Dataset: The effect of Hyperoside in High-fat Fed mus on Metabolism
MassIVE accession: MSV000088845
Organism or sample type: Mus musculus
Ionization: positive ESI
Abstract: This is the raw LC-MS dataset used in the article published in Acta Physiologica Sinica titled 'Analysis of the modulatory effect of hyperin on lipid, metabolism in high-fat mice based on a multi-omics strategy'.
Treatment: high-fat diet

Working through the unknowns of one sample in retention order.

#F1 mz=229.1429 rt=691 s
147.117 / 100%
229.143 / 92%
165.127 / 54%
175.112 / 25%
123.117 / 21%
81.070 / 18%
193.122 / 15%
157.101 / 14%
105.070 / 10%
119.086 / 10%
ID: Probably FA 12:2;O2, C12H20O4, as [M+H]+.
Peak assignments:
81.070 C6H9+
105.070 C8H9+
119.086 C9H11+
123.117 C9H15+
147.117 C11H15+ (loss of CH6O4)
157.101 C12H13+ (loss of H8O4)
165.127 C11H17O+ (loss of CH2O2 + H2O)
175.112 C12H15O+ (loss of 3 H2O)
193.122 C12H17O2+ (loss of 2 H2O)
229.143 C12H21O4+ precursor

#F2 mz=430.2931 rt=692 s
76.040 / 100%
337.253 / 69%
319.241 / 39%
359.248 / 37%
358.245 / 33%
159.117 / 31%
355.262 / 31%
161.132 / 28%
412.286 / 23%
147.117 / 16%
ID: [M+H-2H2O]+ of C26H43NO6, probably glycohyocholic acid, CC(CCC(=O)NCC(=O)O)C1CCC2C3C(O)C(O)C4CC(O)CCC4(C)C3CCC12C. Class: Steroids and steroid derivatives.
Peak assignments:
76.040 C2H6NO2+
147.117 C11H15+
159.117 C12H15+
161.132 C12H17+
319.241 C24H31+
337.253 C24H33O+ (loss of C2H7NO3)
355.262 C24H35O2+ (loss of C2H5NO2)
Ranked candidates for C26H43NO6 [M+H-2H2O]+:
glycohyocholic acid, CC(CCC(=O)NCC(=O)O)C1CCC2C3C(O)C(O)C4CC(O)CCC4(C)C3CCC12C 0.84
not listed 0.16

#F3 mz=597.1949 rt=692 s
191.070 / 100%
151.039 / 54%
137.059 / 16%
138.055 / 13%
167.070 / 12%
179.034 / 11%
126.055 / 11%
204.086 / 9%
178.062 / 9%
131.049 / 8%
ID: Best ion formula, uncertain: C31H33O12+.
Peak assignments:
131.049 C9H7O+
137.059 C8H9O2+
151.039 C8H7O3+
167.070 C9H11O3+
179.034 C9H7O4+
191.070 C11H11O3+
